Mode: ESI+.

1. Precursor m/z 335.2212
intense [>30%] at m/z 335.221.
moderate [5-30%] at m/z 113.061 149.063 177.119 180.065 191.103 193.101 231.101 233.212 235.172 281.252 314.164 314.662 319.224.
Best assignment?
Tentative composition C18H32NaO4+. Another ion of the same compound would help confirm this. RT = 320 s

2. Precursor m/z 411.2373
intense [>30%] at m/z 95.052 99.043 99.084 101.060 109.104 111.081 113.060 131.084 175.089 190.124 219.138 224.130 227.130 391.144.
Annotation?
Tentative composition C20H36NaO7+. Another ion of the same compound would help confirm this. RT = 330 s

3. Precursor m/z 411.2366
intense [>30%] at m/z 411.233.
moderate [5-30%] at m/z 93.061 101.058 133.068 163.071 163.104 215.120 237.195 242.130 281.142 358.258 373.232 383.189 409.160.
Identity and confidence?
Tentative composition C20H36NaO7+. Another ion of the same compound would help confirm this. RT = 331 s

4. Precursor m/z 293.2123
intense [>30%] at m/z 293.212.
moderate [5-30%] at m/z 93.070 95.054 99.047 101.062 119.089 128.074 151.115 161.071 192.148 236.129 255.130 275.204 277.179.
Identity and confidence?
Tentative composition C18H29O3+. This scan alone may not settle the call. RT = 338 s

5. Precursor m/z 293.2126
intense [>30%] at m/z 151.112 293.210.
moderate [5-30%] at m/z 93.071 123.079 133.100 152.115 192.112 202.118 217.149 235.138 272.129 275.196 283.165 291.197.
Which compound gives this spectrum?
Tentative composition C18H29O3+. This scan alone may not settle the call. RT = 339 s

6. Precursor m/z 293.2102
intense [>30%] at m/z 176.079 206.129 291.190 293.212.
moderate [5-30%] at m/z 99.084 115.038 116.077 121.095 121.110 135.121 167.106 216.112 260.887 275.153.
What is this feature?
Tentative composition C18H29O3+. This scan alone may not settle the call. Much of the strong signal is not assigned to this ion. RT = 341 s

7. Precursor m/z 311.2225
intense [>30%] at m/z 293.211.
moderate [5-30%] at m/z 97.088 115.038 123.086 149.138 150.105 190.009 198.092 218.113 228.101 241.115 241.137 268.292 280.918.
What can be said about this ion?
Tentative composition C18H31O4+. Much of the strong signal is not assigned to this ion. RT = 341 s

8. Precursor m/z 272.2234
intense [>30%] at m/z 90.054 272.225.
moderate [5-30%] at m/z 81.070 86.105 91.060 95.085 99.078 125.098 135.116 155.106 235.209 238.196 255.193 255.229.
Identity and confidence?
Tentative composition C15H30NO3+. RT = 342 s.
Ranked candidates for C15H29NO3 [M+H]+: 3-(dodecanoylamino)propanoic acid, CCCCCCCCCCCC(=O)NCCC(=O)O, p=0.09; N-Dodecanoyl-N-methylglycine, CCCCCCCCCCCC(=O)N(C)CC(=O)O, p=0.07; something else, p=0.84
Peak formulas, by exact mass: 272.225: C15H30NO3+ (precursor); 255.193: C15H27O3+ (loss of NH3); 155.106: C9H15O2+ (loss of C6H15NO); 135.116: C10H15+ (loss of C5H15NO3); 125.098: C8H13O+ (loss of C7H17NO2); 95.085: C7H11+ (loss of C8H19NO3); 90.054: C3H8NO2+ (loss of C12H22O); 81.070: C6H9+ (loss of C9H21NO3)

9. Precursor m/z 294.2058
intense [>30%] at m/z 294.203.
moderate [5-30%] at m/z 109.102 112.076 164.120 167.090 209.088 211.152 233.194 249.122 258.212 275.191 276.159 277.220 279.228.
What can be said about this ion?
Tentative composition C15H29NNaO3+. Another ion of the same compound would help confirm this. RT = 344 s

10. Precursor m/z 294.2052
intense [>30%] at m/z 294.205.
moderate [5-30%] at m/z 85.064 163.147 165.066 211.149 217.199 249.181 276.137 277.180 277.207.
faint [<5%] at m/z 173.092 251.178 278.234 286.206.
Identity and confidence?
The ion is C15H29NNaO3+. Another ion of the same compound would help confirm this. RT = 345 s

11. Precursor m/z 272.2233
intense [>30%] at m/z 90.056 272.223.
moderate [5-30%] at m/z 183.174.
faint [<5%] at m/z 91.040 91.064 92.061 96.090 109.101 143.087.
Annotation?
[M+H]+ of C15H29NO3; a weak lead is N-Dodecanoyl-N-methylglycine, CCCCCCCCCCCC(=O)N(C)CC(=O)O or something close to it. Likely class: Carboxylic acids and derivatives. RT = 346 s.
Ranked candidates for C15H29NO3 [M+H]+: N-Dodecanoyl-N-methylglycine, CCCCCCCCCCCC(=O)N(C)CC(=O)O, p=0.64; 2-(dodecanoylamino)propanoic acid, CCCCCCCCCCCC(=O)NC(C)C(=O)O, p=0.06; something else, p=0.30
Peak formulas, by exact mass: 272.223: C15H30NO3+ (precursor); 183.174: C12H23O+ (loss of C3H7NO2); 109.101: C8H13+ (loss of C7H17NO3); 90.056: C3H8NO2+ (loss of C12H22O)

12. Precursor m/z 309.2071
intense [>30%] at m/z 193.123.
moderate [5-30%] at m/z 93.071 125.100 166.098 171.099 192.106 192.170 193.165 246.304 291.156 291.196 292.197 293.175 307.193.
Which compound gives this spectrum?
Tentative composition C18H29O4+. RT = 347 s.
Peak formulas, by exact mass: 293.175: C17H25O4+ (loss of CH4); 291.196: C18H27O3+ (loss of H2O); 193.123: C12H17O2+ (loss of C6H12O2); 93.071: C7H9+

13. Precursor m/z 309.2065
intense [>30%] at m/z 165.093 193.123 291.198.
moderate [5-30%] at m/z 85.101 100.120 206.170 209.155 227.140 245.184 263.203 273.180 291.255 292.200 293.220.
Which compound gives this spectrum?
Tentative composition C18H29O4+. Much of the strong signal is not assigned to this ion. RT = 348 s

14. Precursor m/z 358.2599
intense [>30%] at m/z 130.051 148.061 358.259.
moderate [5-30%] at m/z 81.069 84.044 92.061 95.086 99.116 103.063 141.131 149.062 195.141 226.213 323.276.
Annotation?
Likely 2-(tetradecanoylamino)pentanedioic acid, CCCCCCCCCCCCCC(=O)NC(CCC(=O)O)C(=O)O or a close isomer (C19H35NO5, [M+H]+). Likely class: Carboxylic acids and derivatives. RT = 352 s.
Ranked candidates for C19H35NO5 [M+H]+: 2-(tetradecanoylamino)pentanedioic acid, CCCCCCCCCCCCCC(=O)NC(CCC(=O)O)C(=O)O, p=0.43; CCCCCCCCCC(=O)NC(CCC(=O)O)C(=O)OC(C)(C)C, p=0.03; something else, p=0.54
Peak formulas, by exact mass: 358.259: C19H36NO5+ (precursor); 148.061: C5H10NO4+; 130.051: C5H8NO3+; 99.116: C7H15+; 95.086: C7H11+; 84.044: C4H6NO+; 81.069: C6H9+

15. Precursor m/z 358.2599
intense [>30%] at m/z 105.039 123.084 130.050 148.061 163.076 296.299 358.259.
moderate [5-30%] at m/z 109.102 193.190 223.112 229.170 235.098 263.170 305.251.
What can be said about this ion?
The ion is C19H36NO5+. This scan alone may not settle the call. RT = 353 s

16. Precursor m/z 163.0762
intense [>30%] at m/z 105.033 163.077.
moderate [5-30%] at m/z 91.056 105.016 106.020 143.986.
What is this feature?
The ion is C10H11O2+. This scan alone may not settle the call. RT = 355 s.
Ranked candidates for C10H10O2 [M+H]+: Allyl benzoate, C=CCOC(=O)c1ccccc1, p=0.22; Benzoylacetone, CC(=O)CC(=O)c1ccccc1, p=0.15; something else, p=0.63
Peak formulas, by exact mass: 163.077: C10H11O2+ (precursor); 105.033: C7H5O+ (loss of C3H6O)

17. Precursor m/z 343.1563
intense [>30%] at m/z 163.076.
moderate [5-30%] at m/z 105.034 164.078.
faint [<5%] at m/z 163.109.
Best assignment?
[M+H]+ of C20H22O5; best candidate, uncertain: Di(propylene glycol) dibenzoate, CC(COCC(C)OC(=O)c1ccccc1)OC(=O)c1ccccc1. Likely class: Benzene and substituted derivatives. RT = 356 s.
Ranked candidates for C20H22O5 [M+H]+: Di(propylene glycol) dibenzoate, CC(COCC(C)OC(=O)c1ccccc1)OC(=O)c1ccccc1, p=0.61; 2-(2-benzoyloxypropoxy)propyl benzoate, CC(COC(=O)c1ccccc1)OCC(C)OC(=O)c1ccccc1, p=0.11; 3-(3-benzoyloxypropoxy)propyl benzoate, O=C(OCCCOCCCOC(=O)c1ccccc1)c1ccccc1, p=0.10; 2-(1-benzoyloxypropan-2-yloxy)propyl benzoate, CC(COC(=O)c1ccccc1)OC(C)COC(=O)c1ccccc1, p=0.09; something else, p=0.09
Peak formulas, by exact mass: 163.076: C10H11O2+ (loss of C10H12O3); 105.034: C7H5O+

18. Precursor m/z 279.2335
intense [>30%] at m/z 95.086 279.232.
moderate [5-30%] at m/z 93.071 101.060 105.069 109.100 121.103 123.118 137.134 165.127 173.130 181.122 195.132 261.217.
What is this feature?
Tentative composition C18H31O2+. RT = 356 s.
Peak formulas, by exact mass: 279.232: C18H31O2+ (precursor); 181.122: C11H17O2+ (loss of C7H14); 165.127: C11H17O+ (loss of C7H14O); 137.134: C10H17+ (loss of C8H14O2); 123.118: C9H15+ (loss of C9H16O2); 121.103: C9H13+ (loss of C9H18O2); 109.100: C8H13+ (loss of C10H18O2); 105.069: C8H9+ (loss of C10H22O2); 101.060: C5H9O2+ (loss of C13H22); 95.086: C7H11+ (loss of C11H20O2); 93.071: C7H9+ (loss of C11H22O2)

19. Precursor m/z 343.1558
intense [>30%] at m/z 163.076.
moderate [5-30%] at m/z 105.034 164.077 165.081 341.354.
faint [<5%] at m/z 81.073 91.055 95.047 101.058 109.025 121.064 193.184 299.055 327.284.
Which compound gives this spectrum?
[M+H]+ of C20H22O5; best candidate, uncertain: Di(propylene glycol) dibenzoate, CC(COCC(C)OC(=O)c1ccccc1)OC(=O)c1ccccc1. Likely class: Benzene and substituted derivatives. RT = 357 s.
Ranked candidates for C20H22O5 [M+H]+: Di(propylene glycol) dibenzoate, CC(COCC(C)OC(=O)c1ccccc1)OC(=O)c1ccccc1, p=0.63; 2-(2-benzoyloxypropoxy)propyl benzoate, CC(COC(=O)c1ccccc1)OCC(C)OC(=O)c1ccccc1, p=0.08; 3-(3-benzoyloxypropoxy)propyl benzoate, O=C(OCCCOCCCOC(=O)c1ccccc1)c1ccccc1, p=0.07; something else, p=0.22
Peak formulas, by exact mass: 163.076: C10H11O2+ (loss of C10H12O3); 105.034: C7H5O+

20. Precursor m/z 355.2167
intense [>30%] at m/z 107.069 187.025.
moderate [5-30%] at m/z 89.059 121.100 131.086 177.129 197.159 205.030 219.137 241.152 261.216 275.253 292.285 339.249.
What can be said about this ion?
Tentative composition C16H35O6S+. This scan alone may not settle the call. RT = 359 s

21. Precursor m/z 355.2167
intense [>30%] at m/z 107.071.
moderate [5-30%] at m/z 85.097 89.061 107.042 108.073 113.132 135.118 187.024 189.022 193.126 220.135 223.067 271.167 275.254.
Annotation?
[M+H]+ of C16H34O6S; a weak lead is 2-(2-dodecoxyethoxy)ethyl hydrogen sulfate, CCCCCCCCCCCCOCCOCCOS(=O)(=O)O or something close to it. Likely class: Organic sulfuric acids and derivatives. This scan alone may not settle the call. RT = 361 s.
Ranked candidates for C16H34O6S [M+H]+: 2-(2-dodecoxyethoxy)ethyl hydrogen sulfate, CCCCCCCCCCCCOCCOCCOS(=O)(=O)O, p=0.69; something else, p=0.31
Peak formulas, by exact mass: 193.126: C9H21O2S+ (loss of C7H14O4); 135.118: C10H15+; 113.132: C8H17+; 107.071: C4H11O3+; 89.061: C4H9O2+

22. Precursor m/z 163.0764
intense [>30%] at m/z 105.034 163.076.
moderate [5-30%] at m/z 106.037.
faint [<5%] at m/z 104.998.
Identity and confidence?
Tentative composition C10H11O2+. RT = 363 s.
Ranked candidates for C10H10O2 [M+H]+: Allyl benzoate, C=CCOC(=O)c1ccccc1, p=0.25; Benzoylacetone, CC(=O)CC(=O)c1ccccc1, p=0.04; something else, p=0.71
Peak formulas, by exact mass: 163.076: C10H11O2+ (precursor); 105.034: C7H5O+ (loss of C3H6O)

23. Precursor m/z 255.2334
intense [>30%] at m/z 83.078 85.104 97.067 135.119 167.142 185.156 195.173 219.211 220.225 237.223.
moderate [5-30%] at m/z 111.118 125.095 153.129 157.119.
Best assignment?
Tentative composition C16H31O2+. Much of the strong signal is not assigned to this ion. RT = 364 s

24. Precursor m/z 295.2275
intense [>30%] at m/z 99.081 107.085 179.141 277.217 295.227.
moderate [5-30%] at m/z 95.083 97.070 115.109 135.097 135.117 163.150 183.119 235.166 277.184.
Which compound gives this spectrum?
Tentatively the lipid FA 18:3;O (C18H30O3, [M+H]+). RT = 364 s

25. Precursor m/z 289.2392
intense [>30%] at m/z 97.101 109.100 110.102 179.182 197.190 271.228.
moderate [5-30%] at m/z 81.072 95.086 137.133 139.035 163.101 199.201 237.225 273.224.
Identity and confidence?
Tentatively the lipid MG 13:0 (C16H32O4, [M+H]+). RT = 364 s.
Peak formulas, by exact mass: 271.228: C16H31O3+ (loss of H2O); 197.190: C13H25O+ (loss of C3H8O3); 137.133: C10H17+ (loss of C6H16O4); 109.100: C8H13+ (loss of C8H20O4); 97.101: C7H13+ (loss of C9H20O4); 95.086: C7H11+ (loss of C9H22O4); 81.072: C6H9+

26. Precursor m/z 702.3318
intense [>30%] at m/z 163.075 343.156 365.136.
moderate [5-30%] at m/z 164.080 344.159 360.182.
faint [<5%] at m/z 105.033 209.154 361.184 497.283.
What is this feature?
Tentative composition C40H48NO10+. Another ion of the same compound would help confirm this. RT = 364 s.
Peak formulas, by exact mass: 360.182: C20H26NO5+; 343.156: C20H23O5+; 163.075: C10H11O2+

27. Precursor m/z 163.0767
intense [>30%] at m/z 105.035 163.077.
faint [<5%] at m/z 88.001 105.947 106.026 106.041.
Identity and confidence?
Tentative composition C10H11O2+. RT = 366 s.
Ranked candidates for C10H10O2 [M+H]+: Allyl benzoate, C=CCOC(=O)c1ccccc1, p=0.25; Benzoylacetone, CC(=O)CC(=O)c1ccccc1, p=0.03; something else, p=0.72
Peak formulas, by exact mass: 163.077: C10H11O2+ (precursor); 105.035: C7H5O+ (loss of C3H6O)

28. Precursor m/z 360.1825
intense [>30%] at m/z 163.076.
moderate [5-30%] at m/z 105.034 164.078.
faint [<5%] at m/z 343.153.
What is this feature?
[M+NH4]+ of C20H22O5; best candidate, uncertain: Di(propylene glycol) dibenzoate, CC(COCC(C)OC(=O)c1ccccc1)OC(=O)c1ccccc1. Likely class: Benzene and substituted derivatives. RT = 368 s.
Ranked candidates for C20H22O5 [M+NH4]+: Di(propylene glycol) dibenzoate, CC(COCC(C)OC(=O)c1ccccc1)OC(=O)c1ccccc1, p=0.63; 2-(2-benzoyloxypropoxy)propyl benzoate, CC(COC(=O)c1ccccc1)OCC(C)OC(=O)c1ccccc1, p=0.14; 2-(1-benzoyloxypropan-2-yloxy)propyl benzoate, CC(COC(=O)c1ccccc1)OC(C)COC(=O)c1ccccc1, p=0.06; 3-(3-benzoyloxypropoxy)propyl benzoate, O=C(OCCCOCCCOC(=O)c1ccccc1)c1ccccc1, p=0.04; something else, p=0.13
Peak formulas, by exact mass: 163.076: C10H11O2+ (loss of C10H15NO3); 105.034: C7H5O+

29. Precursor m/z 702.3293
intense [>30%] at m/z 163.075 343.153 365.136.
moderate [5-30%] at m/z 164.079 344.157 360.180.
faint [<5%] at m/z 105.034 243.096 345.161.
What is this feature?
Tentative composition C40H48NO10+. Another ion of the same compound would help confirm this. RT = 368 s.
Peak formulas, by exact mass: 360.180: C20H26NO5+; 343.153: C20H23O5+; 163.075: C10H11O2+; 105.034: C7H5O+

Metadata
Organism or sample type: Homo sapiens
Acquired on: maXis
Run details: clinical group: healthy; method: reverse phase C18, positive ESI, Maxis Impact II; material: skin swab, upper back; time: Week 11
Dataset: Lululemon clothes study
